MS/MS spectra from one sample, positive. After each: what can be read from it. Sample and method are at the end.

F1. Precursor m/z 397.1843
121.0618 386
163.0771 351
165.0549 359 C9H9O3+
165.0901 445 C8H14NaO2+
177.0920 421 C11H13O2+
179.0753 304
193.0835 464 C9H14NaO3+
209.0780 999
237.1105 718 C11H18NaO4+ (loss of C7H12O4)
397.1869 500 C18H30NaO8+ (precursor)
Call: Ion C18H30NaO8+, likely [M+Na]+ of C18H30O8; structure open. A better scan would help confirm this. Observed at 11.6 min.

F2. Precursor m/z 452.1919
84.0825 36
86.0972 130 C5H12N+
112.0762 54 C6H10NO+
123.0467 34
149.0617 105
154.1221 31
276.1601 999 C16H22NO3+ (loss of C6H8O6)
277.1641 229
278.1746 123
449.2899 40
Call: Ion C22H30NO9+, likely [M+H]+ of C22H29NO9; structure open. Observed at 3.8 min.

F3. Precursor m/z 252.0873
89.0399 70 C7H5+ (loss of C5H9NO5)
117.0343 466 C8H5O+ (loss of C4H9NO4)
135.0433 67
145.0281 999 C9H5O2+ (loss of C3H9NO3)
147.0413 54
149.0612 236 C9H9O2+ (loss of C3H5NO3)
177.0550 475 C10H9O3+ (loss of C2H5NO2)
178.0592 95
Call: Tentative composition C12H14NO5+. The call may need more than this one scan. Observed at 2.7 min.

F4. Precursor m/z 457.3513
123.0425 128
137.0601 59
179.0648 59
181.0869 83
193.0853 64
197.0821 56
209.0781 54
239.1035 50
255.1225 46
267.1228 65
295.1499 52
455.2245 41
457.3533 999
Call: Tentative composition C26H49O6+. A better scan would help confirm this. Observed at 11.5 min.

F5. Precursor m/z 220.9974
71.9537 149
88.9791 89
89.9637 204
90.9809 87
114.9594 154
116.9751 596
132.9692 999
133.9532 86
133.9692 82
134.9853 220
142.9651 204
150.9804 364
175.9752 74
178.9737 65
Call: Reads as inorganic or metal-containing ion. Observed at 12.3 min.

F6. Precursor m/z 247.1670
83.0618 50
107.0627 65
124.0867 999 C6H10N3+ (loss of C6H9N3)
125.0889 89
148.0882 283 C8H10N3+ (loss of C4H9N3)
165.1161 103
Call: Tentative composition C12H19N6+. The call may need more than this one scan. Observed at 12.1 min.

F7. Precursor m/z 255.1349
84.0805 219 C5H10N+ (loss of C7H9NO4)
94.0654 63 C6H8N+ (loss of C6H11NO4)
108.0439 71 C6H6NO+ (loss of C6H13NO3)
120.0818 94 C8H10N+ (loss of C4H9NO4)
133.0888 124 C9H11N+•
147.1022 58 C7H15O3+ (loss of C5H4N2O)
148.1130 999 C10H14N+ (loss of C2H5NO4)
149.1154 150
158.0966 115 C11H12N+ (loss of CH7NO4)
163.1240 90 C10H15N2+ (loss of C2H4O4)
175.1226 215
176.1190 41
192.1022 117 C11H14NO2+ (loss of CH5NO2)
237.1252 84 C12H17N2O3+ (loss of H2O)
Call: Ion C12H19N2O4+, likely [M+H]+ of C12H18N2O4; structure open. Observed at 0.7 min.
Structure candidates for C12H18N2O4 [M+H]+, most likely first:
- pyrraline, NC(CCCCn1c(C=O)ccc1CO)C(=O)O (30%)
- other (70%)

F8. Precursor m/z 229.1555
70.0661 173 C4H8N+ (loss of C7H13NO3)
96.0816 78 C6H10N+ (loss of C5H11NO3)
114.0550 98 C5H8NO2+ (loss of C6H13NO)
114.0920 44 C6H12NO+ (loss of C5H9NO2)
124.0753 45 C7H10NO+ (loss of C4H11NO2)
142.0868 999 C7H12NO2+ (loss of C4H9NO)
143.0901 50
229.1556 752 C11H21N2O3+ (precursor)
Call: [M]+ of C11H21N2O3; best candidate, uncertain: Tmap, CC(C(=O)N1CCCC1C(=O)[O-])[N+](C)(C)C. Observed at 0.4 min.
Structure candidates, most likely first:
- Tmap, CC(C(=O)N1CCCC1C(=O)[O-])[N+](C)(C)C as [M]+ (69%)
- C[N+](C)(C)CCC(=O)N1CCCC1C(=O)O as [M]+ (in silico) (3%)
- other (28%)

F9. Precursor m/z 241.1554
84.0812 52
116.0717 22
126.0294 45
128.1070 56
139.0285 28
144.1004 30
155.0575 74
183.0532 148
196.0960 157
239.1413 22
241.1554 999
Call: Tentative composition C12H21N2O3+. A better scan would help confirm this. Observed at 0.4 min.

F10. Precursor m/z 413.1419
136.0618 999
137.0659 76
162.0415 483 C6H4N5O+
177.0546 52 C10H9O3+
281.0998 247
Call: [M+H]+ of C15H20N6O8, probably N6-Threonylcarbamoyladenosine, CC(O)C(NC(=O)Nc1ncnc2c1ncn2C1OC(CO)C(O)C1O)C(=O)O. Likely class: Purine nucleosides. Observed at 2.2 min.
Structure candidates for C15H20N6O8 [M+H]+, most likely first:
- N6-Threonylcarbamoyladenosine, CC(O)C(NC(=O)Nc1ncnc2c1ncn2C1OC(CO)C(O)C1O)C(=O)O (75%)
- other (25%)

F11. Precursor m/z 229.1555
70.0661 186 C4H8N+ (loss of C7H13NO3)
96.0821 55 C6H10N+ (loss of C5H11NO3)
114.0649 195
114.0930 68
118.0877 54 C5H12NO2+ (loss of C6H9NO)
124.0761 57 C7H10NO+ (loss of C4H11NO2)
142.0865 999 C7H12NO2+ (loss of C4H9NO)
143.0893 80
229.1554 999 C11H21N2O3+ (precursor)
Call: [M]+ of C11H21N2O3; best candidate, uncertain: Tmap, CC(C(=O)N1CCCC1C(=O)[O-])[N+](C)(C)C. A better scan would help confirm this. Observed at 0.3 min.
Structure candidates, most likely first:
- Tmap, CC(C(=O)N1CCCC1C(=O)[O-])[N+](C)(C)C as [M]+ (59%)
- C[N+](C)(C)CCC(=O)N1CCCC1C(=O)O as [M]+ (in silico) (3%)
- other (38%)

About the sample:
Organism or sample type: Homo sapiens
Instrument: maXis
Material: urine
Treatment: storage in freezer for 1 month
Project: Urine Storage Study 5.16.22
